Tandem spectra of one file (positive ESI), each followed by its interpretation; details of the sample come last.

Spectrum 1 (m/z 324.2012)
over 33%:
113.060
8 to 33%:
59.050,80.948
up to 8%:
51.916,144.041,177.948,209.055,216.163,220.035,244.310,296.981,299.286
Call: C14H30NO7+; most likely C14H26O7 as [M+NH4]+. No structure assigned. A better scan would help confirm this. Retention time: 3.0 min.
Peaks:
  59.050 C3H7O+
  113.060 C6H9O2+

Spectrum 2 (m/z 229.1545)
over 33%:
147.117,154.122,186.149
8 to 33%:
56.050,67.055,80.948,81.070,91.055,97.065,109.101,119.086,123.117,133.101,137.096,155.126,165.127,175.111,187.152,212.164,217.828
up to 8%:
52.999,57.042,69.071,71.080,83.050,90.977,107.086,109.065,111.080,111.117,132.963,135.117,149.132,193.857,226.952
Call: Tentative composition C11H21N2O3+. A better scan would help confirm this. Retention time: 3.1 min.
Peaks:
  56.050 C3H6N+
  67.055 C5H7+
  69.071 C5H9+
  81.070 C6H9+
  83.050 C5H7O+
  91.055 C7H7+
  97.065 C6H9O+
  107.086 C8H11+
  109.065 C7H9O+
  109.101 C8H13+
  111.080 C7H11O+
  111.117 C8H15+
  119.086 C9H11+
  123.117 C9H15+
  133.101 C10H13+ (CH8N2O3 lost)
  135.117 C10H15+ (CH6N2O3 lost)
  137.096 C9H13O+ (C2H8N2O2 lost)
  154.122 C9H16NO+ (C2H5NO2 lost)
  186.149 C10H20NO2+ (HNCO lost)
Possible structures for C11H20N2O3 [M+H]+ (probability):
  24% Desthiobiotin methyl ester, COC(=O)CCCCCC1NC(=O)NC1C
  76% something else

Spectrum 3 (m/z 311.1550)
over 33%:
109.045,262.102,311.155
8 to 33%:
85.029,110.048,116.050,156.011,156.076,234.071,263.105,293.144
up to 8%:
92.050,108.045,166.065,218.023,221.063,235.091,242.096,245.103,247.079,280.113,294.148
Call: Likely N-desmethyl-citalopram, CNCCCC1(c2ccc(F)cc2)OCc2cc(C#N)ccc21 (C19H19FN2O, [M+H]+). Class: Benzene and substituted derivatives. Retention time: 3.5 min.
Peaks:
  108.045 C6H6NO+
  109.045 C7H6F+ fluorobenzyl
  116.050 C8H6N+
  166.065 C12H8N+
  234.071 C16H9FN+ (C3H11NO lost)
  262.102 C18H13FN+ (CH7NO lost)
  280.113 C18H15FNO+ (CH5N lost)
  293.144 C19H18FN2+ (H2O lost)
  311.155 C19H20FN2O+ precursor
Possible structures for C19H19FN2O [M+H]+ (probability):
  84% N-desmethyl-citalopram, CNCCCC1(c2ccc(F)cc2)OCc2cc(C#N)ccc21
  10% [C-]#[N+]c1ccc2c(c1)COC2(CCCNC)c1ccc(F)cc1
  6% something else

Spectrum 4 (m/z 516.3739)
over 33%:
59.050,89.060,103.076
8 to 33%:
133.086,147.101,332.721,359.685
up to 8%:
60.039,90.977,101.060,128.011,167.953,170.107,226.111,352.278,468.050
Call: Tentative composition C24H54NO10+. This spectrum alone may not be enough to confirm it. Retention time: 3.5 min.
Peaks:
  59.050 C3H7O+
  89.060 C4H9O2+
  101.060 C5H9O2+
  103.076 C5H11O2+
  133.086 C6H13O3+
  147.101 C7H15O3+

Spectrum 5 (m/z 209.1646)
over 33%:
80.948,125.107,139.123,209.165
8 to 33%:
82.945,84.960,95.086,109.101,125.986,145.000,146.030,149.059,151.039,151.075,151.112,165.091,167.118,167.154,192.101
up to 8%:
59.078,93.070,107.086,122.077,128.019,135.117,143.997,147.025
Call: The ion is C12H21N2O+. This ion alone may not settle the call. Retention time: 3.5 min.

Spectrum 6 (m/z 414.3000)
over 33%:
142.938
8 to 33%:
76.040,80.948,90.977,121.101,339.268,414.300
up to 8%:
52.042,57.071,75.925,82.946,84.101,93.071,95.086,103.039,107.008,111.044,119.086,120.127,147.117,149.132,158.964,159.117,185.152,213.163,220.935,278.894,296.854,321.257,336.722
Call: The ion is C26H40NO3+. Much of the strong signal is not assigned to this ion. Retention time: 3.9 min.

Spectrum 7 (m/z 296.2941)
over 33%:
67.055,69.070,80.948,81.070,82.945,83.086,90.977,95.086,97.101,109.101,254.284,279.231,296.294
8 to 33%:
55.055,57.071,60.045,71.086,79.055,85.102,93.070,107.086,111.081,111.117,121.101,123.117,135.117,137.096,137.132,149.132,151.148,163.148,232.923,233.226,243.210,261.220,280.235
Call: The ion is C19H38NO+. Retention time: 5.3 min.
Peaks:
  55.055 C4H7+
  57.071 C4H9+
  60.045 C2H6NO+
  67.055 C5H7+
  69.070 C5H9+
  71.086 C5H11+
  79.055 C6H7+
  81.070 C6H9+
  83.086 C6H11+
  85.102 C6H13+
  93.070 C7H9+
  95.086 C7H11+
  97.101 C7H13+
  107.086 C8H11+
  109.101 C8H13+
  111.081 C7H11O+
  111.117 C8H15+
  121.101 C9H13+
  123.117 C9H15+
  135.117 C10H15+
  137.096 C9H13O+
  137.132 C10H17+
  149.132 C11H17+
  151.148 C11H19+
  233.226 C17H29+ (C2H9NO lost)
  254.284 C17H36N+ (C2H2O lost)
  296.294 C19H38NO+ precursor

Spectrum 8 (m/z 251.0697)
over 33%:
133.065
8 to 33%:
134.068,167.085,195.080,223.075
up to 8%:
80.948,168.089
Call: C16H11O3+; most likely C16H10O3 as [M+H]+. No structure assigned. Retention time: 5.4 min.

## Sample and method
Species: Homo sapiens
MS platform: Q Exactive
Material: blood plasma
Data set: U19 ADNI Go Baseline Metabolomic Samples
